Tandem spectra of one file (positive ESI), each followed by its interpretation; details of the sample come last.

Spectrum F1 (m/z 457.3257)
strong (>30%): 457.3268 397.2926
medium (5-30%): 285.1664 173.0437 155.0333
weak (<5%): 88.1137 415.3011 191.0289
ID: Ion formula probably C27H46NaO4+. Another ion of the same compound would help confirm this. Some main peaks are unassigned, so the spectrum may be mixed. tR 4.5 min.

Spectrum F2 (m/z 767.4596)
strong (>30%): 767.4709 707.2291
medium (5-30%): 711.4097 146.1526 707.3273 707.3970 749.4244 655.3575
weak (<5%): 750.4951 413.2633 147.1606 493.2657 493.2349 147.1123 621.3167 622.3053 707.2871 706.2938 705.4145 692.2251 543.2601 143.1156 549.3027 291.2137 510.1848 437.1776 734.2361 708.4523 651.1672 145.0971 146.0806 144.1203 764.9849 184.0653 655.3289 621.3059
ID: Low-mass fragments fit 147.1606 C6H19N4+, 147.1123 C6H15N2O2+. No confident formula. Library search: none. tR 4.7 min.

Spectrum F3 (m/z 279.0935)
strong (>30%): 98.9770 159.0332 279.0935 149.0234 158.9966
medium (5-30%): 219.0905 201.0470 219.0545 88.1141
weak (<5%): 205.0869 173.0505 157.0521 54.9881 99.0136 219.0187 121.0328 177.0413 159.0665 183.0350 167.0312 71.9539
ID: Reads as metal adduct ion. Confidence 0.62. tR 5.0 min.

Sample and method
Organism or sample type: Rattus norvegicus
Sample: strain: high responder to training (HRT); material: plasma; sex: Female; method: RP LC-QTOF; treatment: untrained control; time: 106 week of age
Title: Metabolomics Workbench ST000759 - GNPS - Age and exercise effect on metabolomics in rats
